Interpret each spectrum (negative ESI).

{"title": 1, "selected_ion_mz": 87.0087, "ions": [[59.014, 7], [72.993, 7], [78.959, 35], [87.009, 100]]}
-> Ion C3H3O3-, likely [M-H]- of C3H4O3; structure open. The spectrum may be mixed. RT 7.8 min. Energy setting: 40.

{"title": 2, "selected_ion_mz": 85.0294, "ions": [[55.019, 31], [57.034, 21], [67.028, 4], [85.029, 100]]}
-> Ion C4H5O2-, likely [M-H]- of C4H6O2; structure open. RT 7.8 min. Energy setting: 40.
Possible structures for C4H6O2 [M-H]- (probability): 25% Methacrylic acid, C=C(C)C(=O)O | 6% Cyclopropane carboxylic acid, O=C(O)C1CC1 | 5% 3-methyl-2H-oxet-4-ol, CC1=C(O)OC1 | 64% something else
Fragment ions: 55.019 = C3H3O- (loss of CH2O) | 57.034 = C3H5O- (loss of CO) | 85.029 = C4H5O2- (precursor)

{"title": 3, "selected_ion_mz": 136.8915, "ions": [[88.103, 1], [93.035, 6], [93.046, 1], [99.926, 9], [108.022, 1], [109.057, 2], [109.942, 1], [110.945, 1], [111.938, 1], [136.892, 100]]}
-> No annotation. RT 7.8 min. Energy setting: 40.

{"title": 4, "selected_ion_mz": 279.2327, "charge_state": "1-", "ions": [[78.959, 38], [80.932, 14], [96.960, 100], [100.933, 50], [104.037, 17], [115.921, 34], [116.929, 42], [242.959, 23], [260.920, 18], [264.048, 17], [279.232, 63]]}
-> Tentative composition C18H31O2-. Much of the strong signal is not assigned to this ion. RT 7.8 min. Energy setting: 40.

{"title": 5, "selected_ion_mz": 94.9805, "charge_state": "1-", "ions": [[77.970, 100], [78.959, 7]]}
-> Tentative composition CH3O3S-. The call may need more than this one scan. Much of the strong signal is not assigned to this ion. RT 7.8 min. Energy setting: 40.

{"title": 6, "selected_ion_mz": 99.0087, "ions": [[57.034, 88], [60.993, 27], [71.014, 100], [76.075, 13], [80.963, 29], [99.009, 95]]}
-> Ion C4H3O3-, likely [M-H]- of C4H4O3; structure open. The spectrum may be mixed. RT 7.8 min. Energy setting: 40.

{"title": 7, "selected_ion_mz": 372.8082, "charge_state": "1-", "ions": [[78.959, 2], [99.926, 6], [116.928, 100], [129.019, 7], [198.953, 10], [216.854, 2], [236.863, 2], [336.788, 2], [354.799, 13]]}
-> Likely inorganic or metal-containing ion. RT 7.9 min. Energy setting: 40.

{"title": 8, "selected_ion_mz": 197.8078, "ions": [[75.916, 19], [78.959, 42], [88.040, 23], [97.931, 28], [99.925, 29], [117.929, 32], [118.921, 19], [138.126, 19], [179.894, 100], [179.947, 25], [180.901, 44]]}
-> Likely inorganic or metal-containing ion. RT 7.9 min. Energy setting: 40.

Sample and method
MS platform: Thermo Q Exactive HF-X Orbitrap
Run details: run type: pooled QC; method: data-dependent MS/MS, negative mode; material: Brain; chromatography: HILIC; SeQuant ZIC- pHILIC (150 x 2.1mm,5um)
Dataset: Balancing brain metabolic states during sickness and recovery sleep
Accession: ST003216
